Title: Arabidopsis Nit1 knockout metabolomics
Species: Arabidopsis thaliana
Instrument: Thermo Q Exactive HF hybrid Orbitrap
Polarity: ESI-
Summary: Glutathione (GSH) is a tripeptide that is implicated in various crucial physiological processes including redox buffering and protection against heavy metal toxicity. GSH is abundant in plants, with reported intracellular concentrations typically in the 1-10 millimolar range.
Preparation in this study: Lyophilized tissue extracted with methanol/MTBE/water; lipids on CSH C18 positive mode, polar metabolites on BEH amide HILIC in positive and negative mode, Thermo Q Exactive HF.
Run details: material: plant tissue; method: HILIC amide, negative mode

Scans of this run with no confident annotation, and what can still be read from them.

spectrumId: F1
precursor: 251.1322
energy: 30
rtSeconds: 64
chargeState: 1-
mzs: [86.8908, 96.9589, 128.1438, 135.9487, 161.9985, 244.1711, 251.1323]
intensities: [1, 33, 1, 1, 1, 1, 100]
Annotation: Candidate ion formulas, none certain: C11H23O4S- (59% of fragment height). If right, neutral C11H24O4S, [M-H]-.

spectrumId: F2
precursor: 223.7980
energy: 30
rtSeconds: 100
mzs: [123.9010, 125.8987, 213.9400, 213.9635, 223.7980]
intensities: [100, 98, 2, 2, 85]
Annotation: Likely inorganic or metal-containing ion.

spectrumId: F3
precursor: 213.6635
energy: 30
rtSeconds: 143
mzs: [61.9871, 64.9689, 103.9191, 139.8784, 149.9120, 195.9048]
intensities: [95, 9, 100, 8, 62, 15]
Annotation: Likely inorganic or metal-containing ion. The spectrum may be mixed.

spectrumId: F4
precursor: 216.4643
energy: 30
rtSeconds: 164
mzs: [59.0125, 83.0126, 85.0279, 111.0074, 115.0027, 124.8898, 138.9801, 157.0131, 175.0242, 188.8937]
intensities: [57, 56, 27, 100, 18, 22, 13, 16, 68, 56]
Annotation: Not annotated.

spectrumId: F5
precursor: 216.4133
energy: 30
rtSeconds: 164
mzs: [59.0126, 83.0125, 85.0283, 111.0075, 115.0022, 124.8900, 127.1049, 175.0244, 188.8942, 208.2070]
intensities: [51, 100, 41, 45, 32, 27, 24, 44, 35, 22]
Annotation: Unassigned.

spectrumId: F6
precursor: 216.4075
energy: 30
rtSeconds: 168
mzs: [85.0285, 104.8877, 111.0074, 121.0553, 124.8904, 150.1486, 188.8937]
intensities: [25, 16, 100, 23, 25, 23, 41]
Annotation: No confident match or formula.

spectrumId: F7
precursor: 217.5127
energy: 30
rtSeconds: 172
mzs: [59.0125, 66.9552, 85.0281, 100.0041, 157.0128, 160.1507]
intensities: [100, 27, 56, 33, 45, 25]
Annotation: No confident match or formula.

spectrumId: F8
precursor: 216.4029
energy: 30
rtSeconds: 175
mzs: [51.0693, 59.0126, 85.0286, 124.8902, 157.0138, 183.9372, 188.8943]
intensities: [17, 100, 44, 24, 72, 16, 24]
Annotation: Unassigned.

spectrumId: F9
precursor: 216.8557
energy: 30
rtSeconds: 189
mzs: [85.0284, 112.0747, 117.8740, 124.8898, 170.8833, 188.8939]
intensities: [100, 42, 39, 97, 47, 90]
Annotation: Likely inorganic or metal-containing ion.

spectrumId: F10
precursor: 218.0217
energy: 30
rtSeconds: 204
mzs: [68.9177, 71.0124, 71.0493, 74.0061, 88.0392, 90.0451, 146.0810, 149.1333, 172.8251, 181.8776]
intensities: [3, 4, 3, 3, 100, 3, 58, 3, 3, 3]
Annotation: Small ions: 88.0392 C3H6NO2-.

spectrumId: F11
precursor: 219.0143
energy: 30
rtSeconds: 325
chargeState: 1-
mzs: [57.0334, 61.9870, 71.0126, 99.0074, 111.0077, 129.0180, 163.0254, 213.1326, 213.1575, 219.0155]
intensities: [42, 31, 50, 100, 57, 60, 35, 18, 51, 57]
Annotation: Small ions: 111.0077 C5H3O3-, 99.0074 C4H3O3-, 71.0126 C3H3O2-. Candidate ion formulas, none certain: C7H7O8- (59% of fragment height).

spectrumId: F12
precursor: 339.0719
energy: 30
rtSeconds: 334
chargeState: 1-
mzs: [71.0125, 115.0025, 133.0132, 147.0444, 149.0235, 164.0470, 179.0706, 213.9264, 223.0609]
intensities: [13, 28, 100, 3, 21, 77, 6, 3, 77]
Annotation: Likely Sinapoyl malate, COc1cc(C=CC(=O)OC(CC(=O)O)C(=O)O)cc(OC)c1O (C15H16O9, [M-H]-).
Candidates for C15H16O9 [M-H]-, with the chance of each: Sinapoyl malate, COc1cc(C=CC(=O)OC(CC(=O)O)C(=O)O)cc(OC)c1O 0.85; something else 0.15

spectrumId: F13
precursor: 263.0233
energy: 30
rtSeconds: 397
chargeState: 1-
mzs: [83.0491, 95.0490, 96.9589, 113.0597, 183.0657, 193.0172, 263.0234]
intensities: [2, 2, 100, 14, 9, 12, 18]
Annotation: Likely formula C9H12O7S ([M-H]-, ion C9H11O7S-).

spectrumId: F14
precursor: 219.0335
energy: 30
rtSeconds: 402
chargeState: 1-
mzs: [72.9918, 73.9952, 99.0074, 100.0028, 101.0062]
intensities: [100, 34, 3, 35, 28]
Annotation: Small ions: 72.9918 C2HO3-.

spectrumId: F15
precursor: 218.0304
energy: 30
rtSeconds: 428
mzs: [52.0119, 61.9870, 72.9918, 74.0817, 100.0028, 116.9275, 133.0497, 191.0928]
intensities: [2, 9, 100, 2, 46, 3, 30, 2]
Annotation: Small ions: 100.0028 C3H2NO3-, 72.9918 C2HO3-.
